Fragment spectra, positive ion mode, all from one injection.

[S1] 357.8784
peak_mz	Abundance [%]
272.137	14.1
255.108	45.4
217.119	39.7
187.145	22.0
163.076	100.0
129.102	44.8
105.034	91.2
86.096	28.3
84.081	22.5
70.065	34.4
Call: Fragments with one fitting formula: 86.096 C5H12N+, 84.081 C5H10N+, 70.065 C4H8N+. Elutes at 2.4 min.

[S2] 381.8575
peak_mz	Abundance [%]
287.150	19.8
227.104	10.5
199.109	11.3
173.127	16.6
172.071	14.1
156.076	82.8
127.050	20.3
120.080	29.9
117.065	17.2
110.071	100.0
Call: Fragments with one fitting formula: 117.065 C4H9N2O2+. Elutes at 2.5 min.

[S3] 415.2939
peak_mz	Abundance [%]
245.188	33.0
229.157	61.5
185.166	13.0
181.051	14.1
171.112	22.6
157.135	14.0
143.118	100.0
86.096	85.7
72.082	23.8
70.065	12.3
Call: [M+H]+ of C20H38N4O5; a weak lead is CC(C)CC(NC(=O)C(CC(C)C)NC(=O)C(NC(=O)C(C)N)C(C)C)C(=O)O or something close to it. Likely class: Polypeptides. Elutes at 3.4 min.
Peak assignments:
- m/z 70.065 C4H8N+
- m/z 72.082 C4H10N+
- m/z 86.096 C5H12N+
- m/z 143.118 C7H15N2O+
- m/z 157.135 C8H17N2O+
- m/z 171.112 C8H15N2O2+
- m/z 185.166 C10H21N2O+
- m/z 229.157 C11H21N2O3+

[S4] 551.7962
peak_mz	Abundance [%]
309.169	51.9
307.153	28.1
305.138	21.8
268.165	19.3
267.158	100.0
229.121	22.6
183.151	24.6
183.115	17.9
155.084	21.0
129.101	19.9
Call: No annotation. Elutes at 3.4 min.

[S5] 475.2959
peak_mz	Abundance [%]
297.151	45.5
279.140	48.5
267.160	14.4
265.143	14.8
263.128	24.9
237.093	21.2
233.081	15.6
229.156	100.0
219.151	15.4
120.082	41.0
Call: Ion C25H39N4O5+, likely [M+H]+ of C25H38N4O5; structure open. A better scan would help confirm this. Elutes at 3.8 min.
Peak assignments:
- m/z 120.082 C8H10N+
- m/z 219.151 C13H19N2O+
- m/z 229.156 C11H21N2O3+
- m/z 237.093 C16H13O2+
- m/z 263.128 C15H19O4+
- m/z 265.143 C15H21O4+
Chance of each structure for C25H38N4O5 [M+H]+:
- CCC(C)C(NC(=O)C1CCCN1C(=O)C(Cc1ccccc1)NC(=O)C(N)C(C)C)C(=O)O (in silico): 10%
- CC(C)CC(NC(=O)C1CCCN1C(=O)C(Cc1ccccc1)NC(=O)C(N)C(C)C)C(=O)O (in silico): 4%
- other: 86%

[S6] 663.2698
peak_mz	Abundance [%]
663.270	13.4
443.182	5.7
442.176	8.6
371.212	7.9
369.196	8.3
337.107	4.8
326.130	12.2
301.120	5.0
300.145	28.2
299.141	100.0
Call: Unknown. Elutes at 5.8 min.

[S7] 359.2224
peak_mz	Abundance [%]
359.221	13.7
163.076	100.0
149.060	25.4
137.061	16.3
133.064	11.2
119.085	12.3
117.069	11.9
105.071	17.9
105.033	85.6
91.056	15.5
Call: Best ion formula, uncertain: C22H31O4+. Elutes at 6.2 min.
Peak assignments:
- m/z 91.056 C7H7+
- m/z 105.033 C7H5O+
- m/z 105.071 C8H9+
- m/z 117.069 C9H9+
- m/z 119.085 C9H11+
- m/z 133.064 C9H9O+
- m/z 137.061 C8H9O2+
- m/z 149.060 C9H9O2+
- m/z 163.076 C10H11O2+
- m/z 359.221 C22H31O4+ precursor

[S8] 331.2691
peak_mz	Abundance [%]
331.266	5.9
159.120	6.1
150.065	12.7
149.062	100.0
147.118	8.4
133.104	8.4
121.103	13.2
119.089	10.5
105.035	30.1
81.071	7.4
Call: Formula candidates: C19H39O2S+ (score 0.65, explains 80%). If right, neutral C19H38O2S, [M+H]+. Assuming C19H39O2S+: fragments: 159.120 C9H19S+, 149.062 C6H13O2S+, 147.118 C11H15+, 133.104 C7H17S+, 121.103 C9H13+, 119.089 C6H15S+, 81.071 C6H9+. Elutes at 8.3 min.

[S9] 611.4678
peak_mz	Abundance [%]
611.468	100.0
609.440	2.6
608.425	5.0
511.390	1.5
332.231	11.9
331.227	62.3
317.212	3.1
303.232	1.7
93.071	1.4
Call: Formula candidates: C34H63N2O7+ (score 0.12, explains 83%). Elutes at 10.7 min.

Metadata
Sample origin: Homo sapiens
MS platform: maXis
Study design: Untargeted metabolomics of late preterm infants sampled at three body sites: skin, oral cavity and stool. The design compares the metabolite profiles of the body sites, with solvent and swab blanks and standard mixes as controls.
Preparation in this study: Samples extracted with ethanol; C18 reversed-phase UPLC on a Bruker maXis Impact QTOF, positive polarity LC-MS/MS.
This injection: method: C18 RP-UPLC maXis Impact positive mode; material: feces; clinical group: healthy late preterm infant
